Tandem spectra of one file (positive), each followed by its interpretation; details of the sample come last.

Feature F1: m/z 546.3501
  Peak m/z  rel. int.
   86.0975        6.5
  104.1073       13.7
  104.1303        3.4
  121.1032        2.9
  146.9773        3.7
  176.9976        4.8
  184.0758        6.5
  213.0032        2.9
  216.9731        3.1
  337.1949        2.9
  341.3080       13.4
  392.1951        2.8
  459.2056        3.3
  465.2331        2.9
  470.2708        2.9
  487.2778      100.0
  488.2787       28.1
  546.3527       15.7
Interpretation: A weak lead: LPC 18:0, C26H54NO7P, [M+Na]+. Confidence 0.52. RT = 7.4 min.
Assigned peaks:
- m/z 546.3527 C26H54NNaO7P+ (precursor)
- m/z 487.2778 C23H45NaO7P+ loss of C3H9N
- m/z 341.3080 C24H39N+•
- m/z 104.1073 C5H14NO+

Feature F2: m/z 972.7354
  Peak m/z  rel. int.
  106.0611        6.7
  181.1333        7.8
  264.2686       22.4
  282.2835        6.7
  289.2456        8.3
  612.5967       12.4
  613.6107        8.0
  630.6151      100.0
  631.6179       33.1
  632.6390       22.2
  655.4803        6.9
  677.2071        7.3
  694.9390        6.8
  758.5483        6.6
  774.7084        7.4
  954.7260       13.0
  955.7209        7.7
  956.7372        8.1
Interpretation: Likely the lipid Hex2Cer 42:2;O2 (C54H101NO13, [M+H]+). Confidence 0.74. RT = 7.5 min.
Assigned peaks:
- m/z 954.7260 C54H100NO12+ loss of H2O
- m/z 774.7084 C53H92NO2+
- m/z 655.4803 C37H67O9+
- m/z 630.6151 C42H80NO2+
- m/z 613.6107 C39H81O4+
- m/z 264.2686 C18H34N+

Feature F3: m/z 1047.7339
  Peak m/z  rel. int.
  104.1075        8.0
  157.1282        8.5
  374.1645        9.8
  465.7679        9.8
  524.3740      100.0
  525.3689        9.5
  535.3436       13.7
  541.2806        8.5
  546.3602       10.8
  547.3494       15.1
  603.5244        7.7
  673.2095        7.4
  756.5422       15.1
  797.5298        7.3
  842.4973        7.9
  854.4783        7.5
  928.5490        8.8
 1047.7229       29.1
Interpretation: Ion formula C52H109N2O14P2+; adduct and structure open. This scan alone may not settle the call. Some main peaks are unassigned, so the spectrum may be mixed. RT = 7.4 min

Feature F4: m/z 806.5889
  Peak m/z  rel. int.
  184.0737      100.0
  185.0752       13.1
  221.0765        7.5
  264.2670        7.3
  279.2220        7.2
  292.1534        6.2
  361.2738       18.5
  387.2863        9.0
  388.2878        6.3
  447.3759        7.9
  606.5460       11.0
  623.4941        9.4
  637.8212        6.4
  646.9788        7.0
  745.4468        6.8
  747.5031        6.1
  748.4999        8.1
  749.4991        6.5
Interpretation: Ion formula probably C43H85NO10P+. Likely class: Glycerophospholipids. Confidence 0.78. RT = 7.5 min.
Assigned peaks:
- m/z 606.5460 C38H72NO4+
- m/z 387.2863 C25H39O3+
- m/z 361.2738 C23H37O3+
- m/z 292.1534 C16H22NO4+
- m/z 264.2670 C18H34N+

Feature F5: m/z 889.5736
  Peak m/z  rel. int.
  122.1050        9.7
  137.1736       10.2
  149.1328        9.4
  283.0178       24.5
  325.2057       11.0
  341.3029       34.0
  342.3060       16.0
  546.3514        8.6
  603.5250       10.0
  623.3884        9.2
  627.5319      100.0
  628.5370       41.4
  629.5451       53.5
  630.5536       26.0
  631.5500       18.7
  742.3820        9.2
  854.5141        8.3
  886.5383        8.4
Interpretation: Likely the lipid PI 38:3 (C47H85O13P, [M+H]+). Confidence 0.74. RT = 7.4 min.
Assigned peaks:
- m/z 631.5500 C37H75O7+
- m/z 630.5536 C41H74O4+•
- m/z 629.5451 C41H73O4+
- m/z 627.5319 C41H71O4+
- m/z 623.3884 C31H60O10P+
- m/z 341.3029 C21H41O3+
- m/z 149.1328 C11H17+

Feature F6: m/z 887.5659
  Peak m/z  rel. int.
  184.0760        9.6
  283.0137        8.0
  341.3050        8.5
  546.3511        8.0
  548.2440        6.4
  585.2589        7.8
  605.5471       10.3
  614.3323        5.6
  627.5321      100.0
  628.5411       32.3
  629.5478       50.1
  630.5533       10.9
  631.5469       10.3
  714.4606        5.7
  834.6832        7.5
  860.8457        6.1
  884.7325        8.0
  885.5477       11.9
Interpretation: A weak lead: PI 38:4, C47H83O13P, [M+H]+. This scan alone may not settle the call. Confidence 0.69. RT = 7.4 min.
Assigned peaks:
- m/z 629.5478 C41H73O4+
- m/z 628.5411 C41H72O4+•
- m/z 627.5321 C41H71O4+
- m/z 605.5471 C39H73O4+
- m/z 341.3050 C21H41O3+
- m/z 283.0137 C15H8O4P+

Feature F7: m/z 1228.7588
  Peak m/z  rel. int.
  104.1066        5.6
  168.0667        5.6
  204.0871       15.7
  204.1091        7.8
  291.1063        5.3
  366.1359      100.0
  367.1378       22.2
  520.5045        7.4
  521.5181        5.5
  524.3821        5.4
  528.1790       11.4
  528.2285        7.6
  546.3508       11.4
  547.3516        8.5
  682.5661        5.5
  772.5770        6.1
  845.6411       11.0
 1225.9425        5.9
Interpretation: C60H111N2O23+; most likely C60H110N2O23 as [M+H]+. No structure assigned. What was isolated is the M+1 isotope of that ion. Confidence 0.73. RT = 7.4 min

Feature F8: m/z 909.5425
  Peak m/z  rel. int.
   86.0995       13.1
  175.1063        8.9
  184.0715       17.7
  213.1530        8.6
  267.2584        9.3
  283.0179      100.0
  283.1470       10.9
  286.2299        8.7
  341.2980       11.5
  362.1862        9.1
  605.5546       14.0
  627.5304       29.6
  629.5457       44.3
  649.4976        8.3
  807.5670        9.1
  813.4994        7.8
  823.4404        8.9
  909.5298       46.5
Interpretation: C47H83NaO13P+; most likely C47H83O13P as [M+Na]+. No structure assigned. Likely class: Glycerophospholipids. Confidence 0.74. RT = 7.4 min.
Assigned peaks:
- m/z 283.1470 C22H19+
- m/z 283.0179 C6H13NaO9P+

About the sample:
Organism or sample type: Homo sapiens
MS platform: maXis
Material: sputum
Clinical group: cystic fibrosis
Extract: ethyl acetate and methanol
Method: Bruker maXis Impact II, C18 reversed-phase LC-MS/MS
Study: Longitudinal CF Sputum Samples
Accession: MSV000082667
